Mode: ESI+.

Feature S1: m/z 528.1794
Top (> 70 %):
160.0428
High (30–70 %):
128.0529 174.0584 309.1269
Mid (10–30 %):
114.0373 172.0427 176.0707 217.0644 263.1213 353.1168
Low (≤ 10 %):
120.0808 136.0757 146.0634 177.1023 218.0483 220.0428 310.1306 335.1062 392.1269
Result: C26H30N3O7S+; most likely C26H29N3O7S as [M+H]+. No structure assigned. (p = 0.74). Elutes at 282 s.
Peak assignments: 392.1269 C18H22N3O5S+ loss of C8H8O2 | 263.1213 C14H19N2OS+ | 220.0428 C11H10NO2S+ | 218.0483 C8H12NO4S+ | 177.1023 C10H13N2O+ | 176.0707 C10H10NO2+ | 174.0584 C7H12NO2S+ | 172.0427 C7H10NO2S+ | 160.0428 C6H10NO2S+ | 146.0634 C6H12NOS+ | 136.0757 C8H10NO+ | 128.0529 C6H10NS+ | 120.0808 C8H10N+ | 114.0373 C5H8NS+
Possible structures for C26H29N3O7S [M+H]+ (probability): CC1(C)SC(C(NC(=O)Cc2ccccc2)C(=O)O)N(C(=O)CNC(=O)Cc2ccccc2)C1C(=O)O: 49% | other: 51%

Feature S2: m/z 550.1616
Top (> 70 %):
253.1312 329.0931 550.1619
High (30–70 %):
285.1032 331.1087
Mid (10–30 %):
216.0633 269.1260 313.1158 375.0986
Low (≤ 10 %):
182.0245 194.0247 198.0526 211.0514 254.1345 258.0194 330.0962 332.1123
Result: Tentative composition C26H29N3NaO7S+. Another ion of the same compound would help confirm this. (p = 0.72). Elutes at 284 s.
Peak assignments: 550.1619 precursor | 313.1158 C15H18N2NaO4+ | 269.1260 C14H18N2NaO2+ | 253.1312 C14H18N2NaO+ | 216.0633 C10H11NNaO3+ | 198.0526 C10H9NNaO2+ | 194.0247 C7H9NNaO2S+

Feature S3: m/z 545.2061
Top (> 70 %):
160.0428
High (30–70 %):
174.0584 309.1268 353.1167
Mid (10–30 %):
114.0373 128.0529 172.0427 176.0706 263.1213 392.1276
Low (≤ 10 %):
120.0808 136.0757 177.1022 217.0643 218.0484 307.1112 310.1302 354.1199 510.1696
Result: Tentative composition C26H33N4O7S+. Another ion of the same compound would help confirm this. (p = 0.63). Elutes at 285 s.
Peak assignments: 510.1696 C26H28N3O6S+ loss of H2O + NH3 | 392.1276 C18H22N3O5S+ loss of C8H11NO2 | 263.1213 C14H19N2OS+ | 218.0484 C8H12NO4S+ | 177.1022 C10H13N2O+ | 176.0706 C10H10NO2+ | 174.0584 C7H12NO2S+ | 172.0427 C7H10NO2S+ | 160.0428 C6H10NO2S+ | 136.0757 C8H10NO+ | 128.0529 C6H10NS+ | 120.0808 C8H10N+ | 114.0373 C5H8NS+

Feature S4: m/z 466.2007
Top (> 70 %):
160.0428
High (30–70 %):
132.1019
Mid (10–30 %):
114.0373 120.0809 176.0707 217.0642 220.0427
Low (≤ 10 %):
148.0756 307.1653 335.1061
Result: C22H32N3O6S+; most likely C22H31N3O6S as [M+H]+. No structure assigned. Class: Carboxylic acids and derivatives. (p = 0.72). Elutes at 289 s.
Peak assignments: 335.1061 C16H19N2O4S+ loss of C6H13NO2 | 307.1653 C16H23N2O4+ loss of C6H9NO2S | 220.0427 C11H10NO2S+ | 176.0707 C10H10NO2+ | 160.0428 C6H10NO2S+ | 148.0756 C9H10NO+ | 132.1019 C6H14NO2+ | 120.0809 C8H10N+ | 114.0373 C5H8NS+
Possible structures for C22H31N3O6S [M+H]+ (probability): CC(C)CC(NC(=O)C(NC(=O)Cc1ccccc1)C1NC(C(=O)O)C(C)(C)S1)C(=O)O (in silico): 11% | CC1(C)SC(C(NC(=O)Cc2ccccc2)C(=O)NCCCCCC(=O)O)NC1C(=O)O: 4% | CCC(C)C(NC(=O)C(NC(=O)Cc1ccccc1)C1NC(C(=O)O)C(C)(C)S1)C(=O)O (in silico): 3% | other: 82%

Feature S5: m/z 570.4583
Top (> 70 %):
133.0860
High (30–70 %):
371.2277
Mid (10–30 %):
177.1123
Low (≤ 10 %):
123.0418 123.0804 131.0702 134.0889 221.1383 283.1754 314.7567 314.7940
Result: C29H64NO9+; most likely C29H60O9 as [M+NH4]+. No structure assigned. Class: Organooxygen compounds. (p = 0.89). Elutes at 480 s.
Peak assignments: 371.2277 C16H35O9+ loss of C13H29N | 283.1754 C12H27O7+ | 221.1383 C10H21O5+ | 177.1123 C8H17O4+ | 133.0860 C6H13O3+ | 131.0702 C6H11O3+ | 123.0804 C8H11O+
Possible structures for C29H60O9 [M+NH4]+ (probability): CCCCCCCCCCCC(C)OCCOCCOCCOCCOCCOCCOCCOCCO: 27% | CCCCCCCCCCCCCOCCOCCOCCOCCOCCOCCOCCOCCO: 18% | other: 55%

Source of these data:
Sample origin: Mus musculus
Instrument: Q Exactive
Material: primary neuronal culture
Extract: methanol-water (1:1), C18 fractions
Method: Q Exactive, C18 reverse phase, ESI positive, data-dependent MS/MS
Study: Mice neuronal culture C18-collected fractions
